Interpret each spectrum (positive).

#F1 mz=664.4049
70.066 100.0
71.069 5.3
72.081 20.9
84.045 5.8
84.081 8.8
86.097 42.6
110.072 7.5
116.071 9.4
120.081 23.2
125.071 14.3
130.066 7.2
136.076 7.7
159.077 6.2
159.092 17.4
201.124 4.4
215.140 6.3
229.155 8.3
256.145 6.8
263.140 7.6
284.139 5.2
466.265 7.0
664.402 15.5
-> Likely formula C30H55N7O8 ([M+Na]+, ion C30H55N7NaO8+). Likely class: Carboxylic acids and derivatives. Another ion of the same compound would help confirm this. RT = 166 s

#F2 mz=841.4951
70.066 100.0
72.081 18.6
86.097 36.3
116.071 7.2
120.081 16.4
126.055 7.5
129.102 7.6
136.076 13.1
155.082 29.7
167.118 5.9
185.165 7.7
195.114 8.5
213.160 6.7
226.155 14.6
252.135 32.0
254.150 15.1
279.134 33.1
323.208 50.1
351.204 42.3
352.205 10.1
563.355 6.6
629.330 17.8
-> Low-mass fragments fit 126.055 C6H8NO2+, 116.071 C5H10NO2+, 86.097 C5H12N+, 72.081 C4H10N+, 70.066 C4H8N+. Often a marker: 86.097 (leucine or isoleucine immonium), 70.066 (proline immonium); isomers are possible. RT = 167 s

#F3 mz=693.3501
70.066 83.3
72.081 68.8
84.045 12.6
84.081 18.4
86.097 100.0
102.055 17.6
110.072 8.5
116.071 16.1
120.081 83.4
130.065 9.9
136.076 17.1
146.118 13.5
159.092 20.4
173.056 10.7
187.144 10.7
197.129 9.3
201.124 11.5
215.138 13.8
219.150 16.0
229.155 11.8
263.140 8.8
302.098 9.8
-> Low-mass fragments fit 159.092 C10H11N2+, 146.118 C7H16NO2+, 116.071 C5H10NO2+, 102.055 C4H8NO2+, 86.097 C5H12N+, 84.081 C5H10N+, 72.081 C4H10N+, 70.066 C4H8N+. Often a marker: 159.092 (tryptophan immonium), 86.097 (leucine or isoleucine immonium), 84.081 (lysine or pipecolate immonium); isomers are possible. RT = 170 s

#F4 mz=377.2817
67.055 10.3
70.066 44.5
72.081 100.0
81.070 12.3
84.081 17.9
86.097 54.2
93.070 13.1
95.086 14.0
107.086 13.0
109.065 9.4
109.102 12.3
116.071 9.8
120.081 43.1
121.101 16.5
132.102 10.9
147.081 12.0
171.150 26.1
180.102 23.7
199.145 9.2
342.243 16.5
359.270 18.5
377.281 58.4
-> Precursor loses H2O to 359.270, H2O + NH3 to 342.243. Best ion formula, uncertain: C22H37N2O3+. Another ion of the same compound would help confirm this. RT = 170 s

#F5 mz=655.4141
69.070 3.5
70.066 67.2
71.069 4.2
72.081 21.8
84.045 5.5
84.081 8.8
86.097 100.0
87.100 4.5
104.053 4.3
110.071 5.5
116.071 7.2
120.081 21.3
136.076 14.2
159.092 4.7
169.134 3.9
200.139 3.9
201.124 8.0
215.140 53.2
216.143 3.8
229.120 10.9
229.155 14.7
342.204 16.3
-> Low-mass fragments fit 116.071 C5H10NO2+, 86.097 C5H12N+, 84.081 C5H10N+, 84.045 C4H6NO+, 72.081 C4H10N+, 70.066 C4H8N+. Often a marker: 86.097 (leucine or isoleucine immonium), 70.066 (proline immonium); isomers are possible. RT = 171 s

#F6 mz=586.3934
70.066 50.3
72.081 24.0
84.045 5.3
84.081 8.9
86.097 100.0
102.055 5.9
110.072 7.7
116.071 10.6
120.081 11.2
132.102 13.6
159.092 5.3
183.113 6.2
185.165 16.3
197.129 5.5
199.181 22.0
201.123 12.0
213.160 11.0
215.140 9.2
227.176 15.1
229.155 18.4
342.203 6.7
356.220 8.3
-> Low-mass fragments fit 159.092 C10H11N2+, 116.071 C5H10NO2+, 102.055 C4H8NO2+, 86.097 C5H12N+, 84.081 C5H10N+, 84.045 C4H6NO+, 72.081 C4H10N+, 70.066 C4H8N+. Often a marker: 86.097 (leucine or isoleucine immonium), 70.066 (proline immonium); isomers are possible. RT = 172 s

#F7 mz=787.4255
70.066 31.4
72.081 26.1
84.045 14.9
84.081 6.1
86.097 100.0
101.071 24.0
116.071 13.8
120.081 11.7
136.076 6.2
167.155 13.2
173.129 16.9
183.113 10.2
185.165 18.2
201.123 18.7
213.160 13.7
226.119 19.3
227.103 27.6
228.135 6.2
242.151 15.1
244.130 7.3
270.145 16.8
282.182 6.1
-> Likely formula C34H58N8O13 ([M+H]+, ion C34H59N8O13+). This scan alone may not settle the call. RT = 173 s

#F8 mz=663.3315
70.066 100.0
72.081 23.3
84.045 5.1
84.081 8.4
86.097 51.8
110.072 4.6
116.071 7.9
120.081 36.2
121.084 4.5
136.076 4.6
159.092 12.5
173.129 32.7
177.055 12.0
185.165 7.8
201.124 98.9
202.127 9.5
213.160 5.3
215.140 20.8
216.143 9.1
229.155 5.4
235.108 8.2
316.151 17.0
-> Low-mass fragments fit 159.092 C10H11N2+, 116.071 C5H10NO2+, 86.097 C5H12N+, 84.081 C5H10N+, 84.045 C4H6NO+, 72.081 C4H10N+, 70.066 C4H8N+. Often a marker: 86.097 (leucine or isoleucine immonium), 70.066 (proline immonium); isomers are possible. RT = 173 s

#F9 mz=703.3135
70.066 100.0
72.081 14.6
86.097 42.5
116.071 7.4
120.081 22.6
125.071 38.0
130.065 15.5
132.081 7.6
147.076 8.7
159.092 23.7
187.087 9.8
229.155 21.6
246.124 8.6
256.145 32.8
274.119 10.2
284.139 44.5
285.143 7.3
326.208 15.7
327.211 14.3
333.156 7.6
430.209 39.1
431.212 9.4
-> Low-mass fragments fit 159.092 C10H11N2+, 147.076 C5H11N2O3+, 132.081 C9H10N+, 130.065 C9H8N+, 116.071 C5H10NO2+, 86.097 C5H12N+, 72.081 C4H10N+, 70.066 C4H8N+. Often a marker: 159.092 (tryptophan immonium), 130.065 (indole methylene), 86.097 (leucine or isoleucine immonium); isomers are possible. Tentative formulas, best first: C28H51N2O18+ 0.10. RT = 174 s

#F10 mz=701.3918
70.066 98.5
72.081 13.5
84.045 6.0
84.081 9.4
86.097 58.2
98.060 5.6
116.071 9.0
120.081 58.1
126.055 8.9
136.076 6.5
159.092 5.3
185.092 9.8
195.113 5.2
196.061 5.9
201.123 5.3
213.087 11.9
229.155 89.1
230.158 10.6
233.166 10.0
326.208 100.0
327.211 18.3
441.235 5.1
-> Low-mass fragments fit 159.092 C10H11N2+, 136.076 C8H10NO+, 116.071 C5H10NO2+, 86.097 C5H12N+, 84.081 C5H10N+, 84.045 C4H6NO+, 72.081 C4H10N+, 70.066 C4H8N+. Often a marker: 86.097 (leucine or isoleucine immonium), 70.066 (proline immonium); isomers are possible. RT = 175 s

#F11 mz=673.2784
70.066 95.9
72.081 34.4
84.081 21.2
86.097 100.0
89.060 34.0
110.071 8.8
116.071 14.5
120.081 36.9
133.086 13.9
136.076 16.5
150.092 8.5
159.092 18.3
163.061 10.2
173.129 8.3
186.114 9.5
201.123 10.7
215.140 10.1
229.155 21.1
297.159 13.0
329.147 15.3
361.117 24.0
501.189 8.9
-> Low-mass fragments fit 159.092 C10H11N2+, 116.071 C5H10NO2+, 89.060 C4H9O2+, 86.097 C5H12N+, 84.081 C5H10N+, 72.081 C4H10N+, 70.066 C4H8N+. Often a marker: 159.092 (tryptophan immonium), 89.060 (polyethylene glycol unit), 86.097 (leucine or isoleucine immonium); isomers are possible. Tentative formulas, best first: C25H45N4O17+ 0.37. RT = 177 s

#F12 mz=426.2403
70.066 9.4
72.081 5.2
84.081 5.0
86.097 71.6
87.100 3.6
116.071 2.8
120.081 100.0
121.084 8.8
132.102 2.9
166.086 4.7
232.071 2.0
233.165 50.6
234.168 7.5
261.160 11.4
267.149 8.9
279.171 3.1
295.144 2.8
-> Tentatively Leu-Phe-Phe, CC(C)CC(N)C(=O)NC(Cc1ccccc1)C(=O)NC(Cc1ccccc1)C(=O)O or a related isomer (C24H31N3O4, [M+H]+). Likely class: Polypeptides. RT = 181 s.
Ranked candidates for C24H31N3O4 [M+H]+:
Phe-Leu-Phe, CC(C)CC(NC(=O)C(N)Cc1ccccc1)C(=O)NC(Cc1ccccc1)C(=O)O: 0.25
Leu-Phe-Phe, CC(C)CC(N)C(=O)NC(Cc1ccccc1)C(=O)NC(Cc1ccccc1)C(=O)O: 0.14
Phe-Phe-Leu, CC(C)CC(NC(=O)C(Cc1ccccc1)NC(=O)C(N)Cc1ccccc1)C(=O)O: 0.04
Phe-Ile-Phe, CCC(C)C(NC(=O)C(N)Cc1ccccc1)C(=O)NC(Cc1ccccc1)C(=O)O: 0.03
something else: 0.54

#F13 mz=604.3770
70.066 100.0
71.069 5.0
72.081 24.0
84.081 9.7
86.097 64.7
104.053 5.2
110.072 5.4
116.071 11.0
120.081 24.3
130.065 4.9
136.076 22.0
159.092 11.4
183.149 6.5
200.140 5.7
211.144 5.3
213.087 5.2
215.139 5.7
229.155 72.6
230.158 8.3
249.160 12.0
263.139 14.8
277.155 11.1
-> Low-mass fragments fit 159.092 C10H11N2+, 136.076 C8H10NO+, 116.071 C5H10NO2+, 86.097 C5H12N+, 84.081 C5H10N+, 72.081 C4H10N+, 70.066 C4H8N+. Often a marker: 136.076 (tyrosine immonium), 86.097 (leucine or isoleucine immonium), 70.066 (proline immonium); isomers are possible. RT = 182 s

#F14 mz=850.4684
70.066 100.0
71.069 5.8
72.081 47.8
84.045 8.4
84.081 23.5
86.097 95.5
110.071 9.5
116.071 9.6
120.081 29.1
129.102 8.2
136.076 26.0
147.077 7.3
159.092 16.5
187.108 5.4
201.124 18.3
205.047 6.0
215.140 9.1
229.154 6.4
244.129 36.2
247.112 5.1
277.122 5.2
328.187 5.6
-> Low-mass fragments fit 159.092 C10H11N2+, 116.071 C5H10NO2+, 110.071 C5H8N3+, 86.097 C5H12N+, 84.081 C5H10N+, 84.045 C4H6NO+, 72.081 C4H10N+, 70.066 C4H8N+. Often a marker: 159.092 (tryptophan immonium), 86.097 (leucine or isoleucine immonium), 84.081 (lysine or pipecolate immonium); isomers are possible. RT = 183 s

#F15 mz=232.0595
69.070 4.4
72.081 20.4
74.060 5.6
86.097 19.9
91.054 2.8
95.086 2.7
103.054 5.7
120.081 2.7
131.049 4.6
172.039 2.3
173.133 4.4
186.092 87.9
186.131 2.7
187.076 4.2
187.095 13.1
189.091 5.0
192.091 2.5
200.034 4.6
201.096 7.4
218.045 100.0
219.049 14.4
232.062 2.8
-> Best ion formula, uncertain: C12H10NO4+. Much of the strong signal is not assigned to this ion. RT = 185 s

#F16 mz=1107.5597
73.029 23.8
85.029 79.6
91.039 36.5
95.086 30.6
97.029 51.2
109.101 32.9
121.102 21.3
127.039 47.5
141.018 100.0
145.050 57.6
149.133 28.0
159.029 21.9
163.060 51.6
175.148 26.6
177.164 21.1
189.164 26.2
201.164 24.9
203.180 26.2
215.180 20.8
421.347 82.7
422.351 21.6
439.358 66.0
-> Low-mass fragments fit 149.133 C11H17+, 121.102 C9H13+, 109.101 C8H13+, 95.086 C7H11+, 91.039 C3H7O3+, 85.029 C4H5O2+, 73.029 C3H5O2+. RT = 187 s

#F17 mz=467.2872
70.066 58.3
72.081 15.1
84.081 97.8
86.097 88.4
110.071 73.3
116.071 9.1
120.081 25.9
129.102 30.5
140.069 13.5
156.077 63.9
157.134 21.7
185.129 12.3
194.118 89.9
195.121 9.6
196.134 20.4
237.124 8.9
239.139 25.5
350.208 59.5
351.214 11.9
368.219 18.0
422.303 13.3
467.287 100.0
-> Best ion formula, uncertain: C23H39N4O6+. Another ion of the same compound would help confirm this. RT = 187 s

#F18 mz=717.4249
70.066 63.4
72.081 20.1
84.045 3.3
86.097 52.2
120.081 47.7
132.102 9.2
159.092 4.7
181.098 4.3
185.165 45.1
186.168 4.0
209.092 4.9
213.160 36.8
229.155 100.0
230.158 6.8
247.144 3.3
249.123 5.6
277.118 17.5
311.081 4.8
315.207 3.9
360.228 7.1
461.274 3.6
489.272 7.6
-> Low-mass fragments fit 86.097 C5H12N+, 72.081 C4H10N+, 70.066 C4H8N+. Often a marker: 86.097 (leucine or isoleucine immonium), 70.066 (proline immonium); isomers are possible. RT = 187 s

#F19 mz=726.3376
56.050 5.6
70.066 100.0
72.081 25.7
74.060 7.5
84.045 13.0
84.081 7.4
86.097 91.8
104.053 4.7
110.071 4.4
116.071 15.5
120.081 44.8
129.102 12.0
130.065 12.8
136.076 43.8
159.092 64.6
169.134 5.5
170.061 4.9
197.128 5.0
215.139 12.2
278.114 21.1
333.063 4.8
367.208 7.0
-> Low-mass fragments fit 159.092 C10H11N2+, 130.065 C9H8N+, 116.071 C5H10NO2+, 86.097 C5H12N+, 84.045 C4H6NO+, 74.060 C3H8NO+, 72.081 C4H10N+, 70.066 C4H8N+. Often a marker: 159.092 (tryptophan immonium), 86.097 (leucine or isoleucine immonium), 70.066 (proline immonium); isomers are possible. RT = 189 s

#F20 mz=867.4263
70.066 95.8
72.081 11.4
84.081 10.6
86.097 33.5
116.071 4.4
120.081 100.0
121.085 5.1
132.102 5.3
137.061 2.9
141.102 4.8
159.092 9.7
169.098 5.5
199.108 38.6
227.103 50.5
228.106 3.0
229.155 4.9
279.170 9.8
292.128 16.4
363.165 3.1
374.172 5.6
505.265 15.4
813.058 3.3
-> Best ion formula, uncertain: C42H59N8O12+. RT = 190 s

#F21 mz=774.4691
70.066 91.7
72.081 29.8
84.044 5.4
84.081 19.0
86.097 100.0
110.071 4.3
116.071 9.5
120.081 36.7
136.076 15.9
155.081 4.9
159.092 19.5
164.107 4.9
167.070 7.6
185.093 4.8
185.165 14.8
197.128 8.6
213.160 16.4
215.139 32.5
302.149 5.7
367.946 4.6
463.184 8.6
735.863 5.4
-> Low-mass fragments fit 159.092 C10H11N2+, 136.076 C8H10NO+, 116.071 C5H10NO2+, 86.097 C5H12N+, 84.081 C5H10N+, 84.044 C4H6NO+, 72.081 C4H10N+, 70.066 C4H8N+. Often a marker: 159.092 (tryptophan immonium), 136.076 (tyrosine immonium), 86.097 (leucine or isoleucine immonium); isomers are possible. RT = 192 s

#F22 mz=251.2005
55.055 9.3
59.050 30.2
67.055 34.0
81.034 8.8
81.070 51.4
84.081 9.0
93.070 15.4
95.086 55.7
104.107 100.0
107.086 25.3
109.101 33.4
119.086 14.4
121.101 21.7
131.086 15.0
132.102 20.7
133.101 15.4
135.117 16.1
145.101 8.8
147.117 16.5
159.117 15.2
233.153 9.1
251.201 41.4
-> Ion formula C16H27O2+; adduct and structure open. RT = 195 s

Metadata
Organism: Mus musculus
Mass spectrometer: QExactive
Study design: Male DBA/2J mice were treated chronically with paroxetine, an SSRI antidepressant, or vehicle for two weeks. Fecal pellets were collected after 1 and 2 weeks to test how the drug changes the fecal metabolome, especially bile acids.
Preparation in this study: Fecal pellets dried, homogenized, extracted with 50% methanol, resuspended in 50:50 methanol/water. UHPLC Kinetex C18 with water/acetonitrile 0.1% formic acid gradient, Q Exactive, positive mode, data-dependent MS2.
Run details: strain: DBA/2J; material: feces; time: 2 weeks
Project: Mouse Paroxetine administration
